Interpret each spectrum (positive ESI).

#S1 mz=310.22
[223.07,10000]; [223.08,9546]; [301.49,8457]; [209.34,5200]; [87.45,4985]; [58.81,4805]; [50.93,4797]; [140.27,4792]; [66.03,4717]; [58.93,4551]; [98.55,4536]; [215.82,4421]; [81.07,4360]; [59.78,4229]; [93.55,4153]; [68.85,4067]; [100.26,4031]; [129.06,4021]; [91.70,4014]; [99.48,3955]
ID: Best ion formula, uncertain: C14H32NO6+. This spectrum alone may not be enough to confirm it. RT = 70 s CE 30.

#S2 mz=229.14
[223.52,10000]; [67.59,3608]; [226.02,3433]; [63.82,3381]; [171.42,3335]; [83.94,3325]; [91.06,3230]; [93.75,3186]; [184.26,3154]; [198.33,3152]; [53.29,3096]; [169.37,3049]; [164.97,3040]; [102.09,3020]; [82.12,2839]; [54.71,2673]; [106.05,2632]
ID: Ion formula C10H22NaO4+; adduct and structure open. Another ion of the same compound would help confirm this. RT = 70 s CE 30.

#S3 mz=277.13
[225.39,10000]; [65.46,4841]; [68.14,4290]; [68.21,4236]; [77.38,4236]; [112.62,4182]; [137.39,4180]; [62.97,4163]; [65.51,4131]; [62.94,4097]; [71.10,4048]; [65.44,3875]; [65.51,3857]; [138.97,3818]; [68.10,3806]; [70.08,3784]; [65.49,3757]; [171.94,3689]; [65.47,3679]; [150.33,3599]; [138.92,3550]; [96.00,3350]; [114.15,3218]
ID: Ion formula C12H21O7+; adduct and structure open. Another ion of the same compound would help confirm this. RT = 71 s CE 30.

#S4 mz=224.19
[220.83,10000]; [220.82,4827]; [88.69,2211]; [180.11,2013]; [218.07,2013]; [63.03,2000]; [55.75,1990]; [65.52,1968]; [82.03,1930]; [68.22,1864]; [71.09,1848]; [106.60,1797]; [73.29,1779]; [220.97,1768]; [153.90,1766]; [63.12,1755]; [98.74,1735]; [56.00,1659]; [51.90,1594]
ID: Ion formula C10H26NO4+; adduct and structure open. Another ion of the same compound would help confirm this. RT = 71 s CE 30.

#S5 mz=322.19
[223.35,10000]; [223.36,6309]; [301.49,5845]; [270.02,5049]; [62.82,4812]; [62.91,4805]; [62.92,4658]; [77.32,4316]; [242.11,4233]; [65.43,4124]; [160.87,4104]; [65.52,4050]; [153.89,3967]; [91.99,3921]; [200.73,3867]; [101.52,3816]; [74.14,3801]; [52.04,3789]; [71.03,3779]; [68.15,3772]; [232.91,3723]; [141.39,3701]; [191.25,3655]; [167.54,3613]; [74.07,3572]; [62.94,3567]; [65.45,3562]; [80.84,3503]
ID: Best ion formula, uncertain: C12H29NNaO7+. Another ion of the same compound would help confirm this. RT = 72 s CE 30.

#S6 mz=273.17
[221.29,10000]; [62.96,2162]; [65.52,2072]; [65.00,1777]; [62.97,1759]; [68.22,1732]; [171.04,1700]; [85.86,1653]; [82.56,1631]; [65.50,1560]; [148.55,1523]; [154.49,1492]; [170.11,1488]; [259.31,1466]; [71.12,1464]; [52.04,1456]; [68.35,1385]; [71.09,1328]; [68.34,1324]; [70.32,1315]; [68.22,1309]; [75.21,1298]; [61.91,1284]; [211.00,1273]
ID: Ion formula C12H26NaO5+; adduct and structure open. Another ion of the same compound would help confirm this. RT = 72 s CE 30.

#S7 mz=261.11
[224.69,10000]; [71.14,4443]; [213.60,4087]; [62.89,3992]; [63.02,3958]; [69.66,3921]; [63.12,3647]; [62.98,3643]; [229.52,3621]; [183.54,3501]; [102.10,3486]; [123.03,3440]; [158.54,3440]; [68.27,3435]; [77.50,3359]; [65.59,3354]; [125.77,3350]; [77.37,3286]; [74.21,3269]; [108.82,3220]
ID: Ion formula C13H18NaO4+; adduct and structure open. Another ion of the same compound would help confirm this. RT = 74 s CE 30.

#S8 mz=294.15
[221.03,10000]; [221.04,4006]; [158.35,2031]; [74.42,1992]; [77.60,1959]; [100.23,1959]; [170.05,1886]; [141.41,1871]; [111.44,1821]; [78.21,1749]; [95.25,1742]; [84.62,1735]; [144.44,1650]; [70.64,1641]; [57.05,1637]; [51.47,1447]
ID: Best ion formula, uncertain: C12H24NO7+. Another ion of the same compound would help confirm this. RT = 78 s CE 30.

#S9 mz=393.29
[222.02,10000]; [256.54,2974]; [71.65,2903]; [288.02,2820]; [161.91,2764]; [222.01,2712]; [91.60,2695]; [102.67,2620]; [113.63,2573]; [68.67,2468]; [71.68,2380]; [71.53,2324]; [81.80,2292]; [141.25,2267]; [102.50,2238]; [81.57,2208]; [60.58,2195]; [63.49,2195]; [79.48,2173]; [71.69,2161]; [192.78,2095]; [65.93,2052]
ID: Best ion formula, uncertain: C21H37N4O3+. Another ion of the same compound would help confirm this. RT = 78 s CE 30.

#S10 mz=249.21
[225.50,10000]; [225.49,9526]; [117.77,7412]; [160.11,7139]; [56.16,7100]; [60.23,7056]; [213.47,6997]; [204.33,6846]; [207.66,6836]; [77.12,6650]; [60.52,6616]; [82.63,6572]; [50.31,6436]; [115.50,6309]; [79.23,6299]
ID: Ion formula C13H29O4+; adduct and structure open. A better scan would help confirm this. RT = 81 s CE 30.

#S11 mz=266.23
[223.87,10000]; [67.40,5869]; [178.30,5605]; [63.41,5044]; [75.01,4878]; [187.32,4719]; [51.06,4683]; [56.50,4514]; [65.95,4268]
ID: Best ion formula, uncertain: C13H32NO4+. A better scan would help confirm this. RT = 82 s CE 30.

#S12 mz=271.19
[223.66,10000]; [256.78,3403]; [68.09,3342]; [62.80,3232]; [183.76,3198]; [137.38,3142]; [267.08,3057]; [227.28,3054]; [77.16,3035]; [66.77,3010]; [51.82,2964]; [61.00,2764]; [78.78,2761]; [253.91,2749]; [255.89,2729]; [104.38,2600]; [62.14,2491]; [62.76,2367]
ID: Best ion formula, uncertain: C13H28NaO4+. Another ion of the same compound would help confirm this. The spectrum may be mixed. RT = 82 s CE 30.

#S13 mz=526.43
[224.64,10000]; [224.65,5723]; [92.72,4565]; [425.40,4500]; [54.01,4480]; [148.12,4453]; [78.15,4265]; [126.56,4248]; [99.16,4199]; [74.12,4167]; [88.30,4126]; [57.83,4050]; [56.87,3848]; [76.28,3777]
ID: Ion formula C27H60NO8+; adduct and structure open. A better scan would help confirm this. RT = 83 s CE 30.

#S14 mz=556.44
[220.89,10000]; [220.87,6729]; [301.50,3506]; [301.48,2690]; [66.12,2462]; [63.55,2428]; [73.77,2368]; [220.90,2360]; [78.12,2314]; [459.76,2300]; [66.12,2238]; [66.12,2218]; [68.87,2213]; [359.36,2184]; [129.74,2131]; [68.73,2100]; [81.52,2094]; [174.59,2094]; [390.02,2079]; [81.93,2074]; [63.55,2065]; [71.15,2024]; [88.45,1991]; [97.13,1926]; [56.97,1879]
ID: Ion formula C28H62NO9+; adduct and structure open. A better scan would help confirm this. RT = 83 s CE 30.

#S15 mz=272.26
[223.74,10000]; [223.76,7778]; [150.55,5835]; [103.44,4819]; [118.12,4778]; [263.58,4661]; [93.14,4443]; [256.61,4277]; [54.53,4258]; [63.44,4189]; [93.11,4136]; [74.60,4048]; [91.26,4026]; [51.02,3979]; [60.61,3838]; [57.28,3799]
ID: Best ion formula, uncertain: C16H34NO2+. A better scan would help confirm this. RT = 85 s CE 30.

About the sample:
Mass spectrometer: Thermo Q Exactive HF-X Orbitrap
Preparation in this study: Plasma fractionated by FPLC (Superose 6); lipids extracted with MTBE/methanol/water with SPLASH internal standard; reversed-phase C30 LC-MS, Q Exactive HF-X, polarity switching, 200-1400 m/z.
Method: reversed phase C30, polarity switching
Run type: pooled QC
Run details: material: Blood (plasma); sample source: Plasma VLDL Fraction; sec fraction: QC Pool
Study: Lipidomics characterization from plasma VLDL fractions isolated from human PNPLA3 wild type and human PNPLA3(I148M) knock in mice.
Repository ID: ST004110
